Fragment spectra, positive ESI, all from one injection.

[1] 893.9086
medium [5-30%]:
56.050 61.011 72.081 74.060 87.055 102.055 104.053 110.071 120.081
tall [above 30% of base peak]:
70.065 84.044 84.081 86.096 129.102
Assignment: Low-mass fragments fit 110.071 C5H8N3+, 102.055 C4H8NO2+, 87.055 C3H7N2O+, 86.096 C5H12N+, 84.081 C5H10N+, 84.044 C4H6NO+, 74.060 C3H8NO+, 72.081 C4H10N+, 70.065 C4H8N+, 56.050 C3H6N+. Formula: undetermined. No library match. Retention 5.7 min.

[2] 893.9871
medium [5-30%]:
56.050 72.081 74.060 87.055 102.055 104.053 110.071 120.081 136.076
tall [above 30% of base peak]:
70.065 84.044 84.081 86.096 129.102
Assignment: Low-mass fragments fit 110.071 C5H8N3+, 102.055 C4H8NO2+, 87.055 C3H7N2O+, 86.096 C5H12N+, 84.081 C5H10N+, 84.044 C4H6NO+, 74.060 C3H8NO+, 72.081 C4H10N+, 70.065 C4H8N+, 56.050 C3H6N+. Formula: undetermined. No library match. Retention 5.6 min.

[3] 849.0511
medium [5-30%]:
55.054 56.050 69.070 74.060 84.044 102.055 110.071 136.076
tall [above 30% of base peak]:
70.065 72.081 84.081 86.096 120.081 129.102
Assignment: Low-mass fragments fit 110.071 C5H8N3+, 102.055 C4H8NO2+, 86.096 C5H12N+, 84.081 C5H10N+, 84.044 C4H6NO+, 74.060 C3H8NO+, 72.081 C4H10N+, 70.065 C4H8N+, 69.070 C5H9+, 56.050 C3H6N+, 55.054 C4H7+. Formula: undetermined. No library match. Retention 5.7 min.

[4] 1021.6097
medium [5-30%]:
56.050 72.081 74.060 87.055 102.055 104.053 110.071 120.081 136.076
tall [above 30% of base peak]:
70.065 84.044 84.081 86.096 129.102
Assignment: Low-mass fragments fit 110.071 C5H8N3+, 102.055 C4H8NO2+, 87.055 C3H7N2O+, 86.096 C5H12N+, 84.081 C5H10N+, 84.044 C4H6NO+, 74.060 C3H8NO+, 72.081 C4H10N+, 70.065 C4H8N+, 56.050 C3H6N+. Formula: undetermined. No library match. Retention 5.9 min.

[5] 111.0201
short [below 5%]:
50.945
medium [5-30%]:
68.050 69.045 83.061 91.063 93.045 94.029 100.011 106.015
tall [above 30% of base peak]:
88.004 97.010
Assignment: Formula: undetermined. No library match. Retention 5.8 min.

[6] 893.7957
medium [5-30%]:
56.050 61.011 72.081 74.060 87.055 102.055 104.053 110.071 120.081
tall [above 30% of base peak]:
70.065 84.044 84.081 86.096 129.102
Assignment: Low-mass fragments fit 110.071 C5H8N3+, 102.055 C4H8NO2+, 87.055 C3H7N2O+, 86.096 C5H12N+, 84.081 C5H10N+, 84.044 C4H6NO+, 74.060 C3H8NO+, 72.081 C4H10N+, 70.065 C4H8N+, 56.050 C3H6N+. Formula: undetermined. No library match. Retention 5.7 min.

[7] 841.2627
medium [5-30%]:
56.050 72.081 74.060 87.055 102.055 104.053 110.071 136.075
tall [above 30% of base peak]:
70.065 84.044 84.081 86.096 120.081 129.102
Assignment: Low-mass fragments fit 110.071 C5H8N3+, 102.055 C4H8NO2+, 87.055 C3H7N2O+, 86.096 C5H12N+, 84.081 C5H10N+, 84.044 C4H6NO+, 74.060 C3H8NO+, 72.081 C4H10N+, 70.065 C4H8N+, 56.050 C3H6N+. Formula: undetermined. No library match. Retention 5.8 min.

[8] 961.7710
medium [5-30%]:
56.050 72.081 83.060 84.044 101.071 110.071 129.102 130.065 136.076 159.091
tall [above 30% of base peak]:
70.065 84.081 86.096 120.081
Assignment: Low-mass fragments fit 159.091 C10H11N2+, 130.065 C9H8N+, 110.071 C5H8N3+, 101.071 C4H9N2O+, 86.096 C5H12N+, 84.081 C5H10N+, 84.044 C4H6NO+, 83.060 C4H7N2+, 72.081 C4H10N+, 70.065 C4H8N+, 56.050 C3H6N+. Formula: undetermined. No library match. Retention 5.8 min.

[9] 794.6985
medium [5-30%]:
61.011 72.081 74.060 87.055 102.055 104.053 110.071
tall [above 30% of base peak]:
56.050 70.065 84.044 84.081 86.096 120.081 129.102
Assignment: Low-mass fragments fit 110.071 C5H8N3+, 102.055 C4H8NO2+, 87.055 C3H7N2O+, 86.096 C5H12N+, 84.081 C5H10N+, 84.044 C4H6NO+, 74.060 C3H8NO+, 72.081 C4H10N+, 70.065 C4H8N+, 56.050 C3H6N+. Formula: undetermined. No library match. Retention 5.9 min.

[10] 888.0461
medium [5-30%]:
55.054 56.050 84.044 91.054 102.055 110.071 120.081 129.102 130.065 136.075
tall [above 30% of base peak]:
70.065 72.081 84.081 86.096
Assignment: Low-mass fragments fit 130.065 C9H8N+, 110.071 C5H8N3+, 102.055 C4H8NO2+, 91.054 C7H7+, 86.096 C5H12N+, 84.081 C5H10N+, 84.044 C4H6NO+, 72.081 C4H10N+, 70.065 C4H8N+, 56.050 C3H6N+, 55.054 C4H7+. Formula: undetermined. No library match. Retention 5.8 min.

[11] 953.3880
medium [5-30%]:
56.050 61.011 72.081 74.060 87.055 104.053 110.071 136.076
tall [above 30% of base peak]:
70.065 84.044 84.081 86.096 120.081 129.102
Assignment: Low-mass fragments fit 110.071 C5H8N3+, 87.055 C3H7N2O+, 86.096 C5H12N+, 84.081 C5H10N+, 84.044 C4H6NO+, 74.060 C3H8NO+, 72.081 C4H10N+, 70.065 C4H8N+, 56.050 C3H6N+. Formula: undetermined. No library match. Retention 5.8 min.

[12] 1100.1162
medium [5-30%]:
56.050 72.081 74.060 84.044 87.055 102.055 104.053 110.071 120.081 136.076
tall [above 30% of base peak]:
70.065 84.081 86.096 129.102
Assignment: Low-mass fragments fit 110.071 C5H8N3+, 102.055 C4H8NO2+, 87.055 C3H7N2O+, 86.096 C5H12N+, 84.081 C5H10N+, 84.044 C4H6NO+, 74.060 C3H8NO+, 72.081 C4H10N+, 70.065 C4H8N+, 56.050 C3H6N+. Formula: undetermined. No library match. Retention 5.7 min.

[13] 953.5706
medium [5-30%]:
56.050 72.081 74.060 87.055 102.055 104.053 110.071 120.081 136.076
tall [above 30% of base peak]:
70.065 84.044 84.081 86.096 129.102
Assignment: Low-mass fragments fit 110.071 C5H8N3+, 102.055 C4H8NO2+, 87.055 C3H7N2O+, 86.096 C5H12N+, 84.081 C5H10N+, 84.044 C4H6NO+, 74.060 C3H8NO+, 72.081 C4H10N+, 70.065 C4H8N+, 56.050 C3H6N+. Formula: undetermined. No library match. Retention 5.6 min.

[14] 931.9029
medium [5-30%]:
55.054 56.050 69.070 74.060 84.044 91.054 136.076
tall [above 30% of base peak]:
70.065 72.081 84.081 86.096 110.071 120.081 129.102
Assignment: Low-mass fragments fit 110.071 C5H8N3+, 91.054 C7H7+, 86.096 C5H12N+, 84.081 C5H10N+, 84.044 C4H6NO+, 74.060 C3H8NO+, 72.081 C4H10N+, 70.065 C4H8N+, 69.070 C5H9+, 56.050 C3H6N+, 55.054 C4H7+. Formula: undetermined. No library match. Retention 5.8 min.

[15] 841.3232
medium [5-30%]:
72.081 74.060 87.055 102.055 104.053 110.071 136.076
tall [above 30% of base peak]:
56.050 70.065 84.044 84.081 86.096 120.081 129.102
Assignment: Low-mass fragments fit 110.071 C5H8N3+, 102.055 C4H8NO2+, 87.055 C3H7N2O+, 86.096 C5H12N+, 84.081 C5H10N+, 84.044 C4H6NO+, 74.060 C3H8NO+, 72.081 C4H10N+, 70.065 C4H8N+, 56.050 C3H6N+. Formula: undetermined. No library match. Retention 5.9 min.

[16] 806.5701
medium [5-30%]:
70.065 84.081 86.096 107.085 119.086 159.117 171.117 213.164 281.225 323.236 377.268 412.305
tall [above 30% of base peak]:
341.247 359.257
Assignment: Low-mass fragments fit 171.117 C13H15+, 159.117 C12H15+, 119.086 C9H11+, 107.085 C8H11+, 86.096 C5H12N+, 84.081 C5H10N+, 70.065 C4H8N+. Formula: undetermined. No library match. Retention 5.8 min.

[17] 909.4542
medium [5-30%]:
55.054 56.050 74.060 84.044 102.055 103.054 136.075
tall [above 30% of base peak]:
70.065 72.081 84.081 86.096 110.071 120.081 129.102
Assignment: Low-mass fragments fit 110.071 C5H8N3+, 103.054 C8H7+, 102.055 C4H8NO2+, 86.096 C5H12N+, 84.081 C5H10N+, 84.044 C4H6NO+, 74.060 C3H8NO+, 72.081 C4H10N+, 70.065 C4H8N+, 56.050 C3H6N+, 55.054 C4H7+. Formula: undetermined. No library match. Retention 5.7 min.

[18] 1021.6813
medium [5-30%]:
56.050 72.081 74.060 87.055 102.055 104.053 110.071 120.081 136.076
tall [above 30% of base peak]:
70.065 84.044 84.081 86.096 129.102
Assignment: Low-mass fragments fit 110.071 C5H8N3+, 102.055 C4H8NO2+, 87.055 C3H7N2O+, 86.096 C5H12N+, 84.081 C5H10N+, 84.044 C4H6NO+, 74.060 C3H8NO+, 72.081 C4H10N+, 70.065 C4H8N+, 56.050 C3H6N+. Formula: undetermined. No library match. Retention 5.6 min.

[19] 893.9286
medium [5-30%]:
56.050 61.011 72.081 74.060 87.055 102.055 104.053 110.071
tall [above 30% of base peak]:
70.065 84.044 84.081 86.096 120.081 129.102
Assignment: Low-mass fragments fit 110.071 C5H8N3+, 102.055 C4H8NO2+, 87.055 C3H7N2O+, 86.096 C5H12N+, 84.081 C5H10N+, 84.044 C4H6NO+, 74.060 C3H8NO+, 72.081 C4H10N+, 70.065 C4H8N+, 56.050 C3H6N+. Formula: undetermined. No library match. Retention 5.6 min.

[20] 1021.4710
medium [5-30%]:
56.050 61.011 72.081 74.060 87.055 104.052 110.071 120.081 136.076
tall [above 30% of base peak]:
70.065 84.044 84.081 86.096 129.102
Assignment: Low-mass fragments fit 110.071 C5H8N3+, 87.055 C3H7N2O+, 86.096 C5H12N+, 84.081 C5H10N+, 84.044 C4H6NO+, 74.060 C3H8NO+, 72.081 C4H10N+, 70.065 C4H8N+, 56.050 C3H6N+. Formula: undetermined. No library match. Retention 5.7 min.

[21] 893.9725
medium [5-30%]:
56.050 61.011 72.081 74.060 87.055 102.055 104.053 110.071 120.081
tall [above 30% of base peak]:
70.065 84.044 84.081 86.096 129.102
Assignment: Low-mass fragments fit 110.071 C5H8N3+, 102.055 C4H8NO2+, 87.055 C3H7N2O+, 86.096 C5H12N+, 84.081 C5H10N+, 84.044 C4H6NO+, 74.060 C3H8NO+, 72.081 C4H10N+, 70.065 C4H8N+, 56.050 C3H6N+. Formula: undetermined. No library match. Retention 5.8 min.

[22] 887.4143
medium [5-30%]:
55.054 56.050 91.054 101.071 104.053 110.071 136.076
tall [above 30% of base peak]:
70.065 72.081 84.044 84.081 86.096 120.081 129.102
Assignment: Low-mass fragments fit 110.071 C5H8N3+, 101.071 C4H9N2O+, 91.054 C7H7+, 86.096 C5H12N+, 84.081 C5H10N+, 84.044 C4H6NO+, 72.081 C4H10N+, 70.065 C4H8N+, 56.050 C3H6N+, 55.054 C4H7+. Formula: undetermined. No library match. Retention 5.7 min.

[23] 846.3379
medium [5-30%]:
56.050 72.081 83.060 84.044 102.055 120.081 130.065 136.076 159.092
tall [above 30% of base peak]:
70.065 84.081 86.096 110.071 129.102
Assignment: Low-mass fragments fit 159.092 C10H11N2+, 130.065 C9H8N+, 110.071 C5H8N3+, 102.055 C4H8NO2+, 86.096 C5H12N+, 84.081 C5H10N+, 84.044 C4H6NO+, 83.060 C4H7N2+, 72.081 C4H10N+, 70.065 C4H8N+, 56.050 C3H6N+. Formula: undetermined. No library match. Retention 5.9 min.

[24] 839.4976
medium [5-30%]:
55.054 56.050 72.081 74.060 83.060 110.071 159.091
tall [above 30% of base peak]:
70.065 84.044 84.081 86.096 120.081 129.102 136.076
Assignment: Low-mass fragments fit 159.091 C10H11N2+, 110.071 C5H8N3+, 86.096 C5H12N+, 84.081 C5H10N+, 84.044 C4H6NO+, 83.060 C4H7N2+, 74.060 C3H8NO+, 72.081 C4H10N+, 70.065 C4H8N+, 56.050 C3H6N+, 55.054 C4H7+. Formula: undetermined. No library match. Retention 5.8 min.

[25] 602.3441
short [below 5%]:
91.070 98.984
medium [5-30%]:
60.081 [C3H10N+] 71.073 125.000 [C2H6O4P+] 584.337
tall [above 30% of base peak]:
86.096 [C5H12N+] 104.107 [C5H14NO+] 184.073 [C5H15NO4P+] 602.344 [C30H53NO9P+ precursor]
Assignment: Likely the lipid PC 22:4;O (C30H52NO9P, [M+H]+). Retention 5.8 min.

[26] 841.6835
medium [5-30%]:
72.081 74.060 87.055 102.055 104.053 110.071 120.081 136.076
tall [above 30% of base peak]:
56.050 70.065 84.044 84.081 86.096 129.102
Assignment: Low-mass fragments fit 110.071 C5H8N3+, 102.055 C4H8NO2+, 87.055 C3H7N2O+, 86.096 C5H12N+, 84.081 C5H10N+, 84.044 C4H6NO+, 74.060 C3H8NO+, 72.081 C4H10N+, 70.065 C4H8N+, 56.050 C3H6N+. Formula: undetermined. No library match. Retention 5.8 min.

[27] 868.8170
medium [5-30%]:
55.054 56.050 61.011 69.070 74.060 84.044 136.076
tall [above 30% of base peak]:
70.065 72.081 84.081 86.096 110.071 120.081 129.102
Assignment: Low-mass fragments fit 110.071 C5H8N3+, 86.096 C5H12N+, 84.081 C5H10N+, 84.044 C4H6NO+, 74.060 C3H8NO+, 72.081 C4H10N+, 70.065 C4H8N+, 69.070 C5H9+, 56.050 C3H6N+, 55.054 C4H7+. Formula: undetermined. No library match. Retention 5.7 min.

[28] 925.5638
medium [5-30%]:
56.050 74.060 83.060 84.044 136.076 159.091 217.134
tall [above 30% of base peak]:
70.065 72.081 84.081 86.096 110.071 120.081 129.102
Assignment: Low-mass fragments fit 159.091 C10H11N2+, 110.071 C5H8N3+, 86.096 C5H12N+, 84.081 C5H10N+, 84.044 C4H6NO+, 83.060 C4H7N2+, 74.060 C3H8NO+, 72.081 C4H10N+, 70.065 C4H8N+, 56.050 C3H6N+. Formula: undetermined. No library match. Retention 5.8 min.

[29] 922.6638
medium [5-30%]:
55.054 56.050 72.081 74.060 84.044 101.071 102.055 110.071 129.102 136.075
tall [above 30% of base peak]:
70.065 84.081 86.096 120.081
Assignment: Low-mass fragments fit 110.071 C5H8N3+, 102.055 C4H8NO2+, 101.071 C4H9N2O+, 86.096 C5H12N+, 84.081 C5H10N+, 84.044 C4H6NO+, 74.060 C3H8NO+, 72.081 C4H10N+, 70.065 C4H8N+, 56.050 C3H6N+, 55.054 C4H7+. Formula: undetermined. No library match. Retention 5.8 min.

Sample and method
Organism: Mus musculus
Acquired on: Q Exactive
Study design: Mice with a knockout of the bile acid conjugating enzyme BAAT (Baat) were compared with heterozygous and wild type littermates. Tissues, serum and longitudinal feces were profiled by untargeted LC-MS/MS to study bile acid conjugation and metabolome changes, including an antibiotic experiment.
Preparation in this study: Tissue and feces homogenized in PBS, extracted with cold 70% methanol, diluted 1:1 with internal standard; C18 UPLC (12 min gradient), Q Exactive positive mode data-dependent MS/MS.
Material: liver
Extract: 70% methanol
Study: BAAT knockout mouse metabolome
Accession: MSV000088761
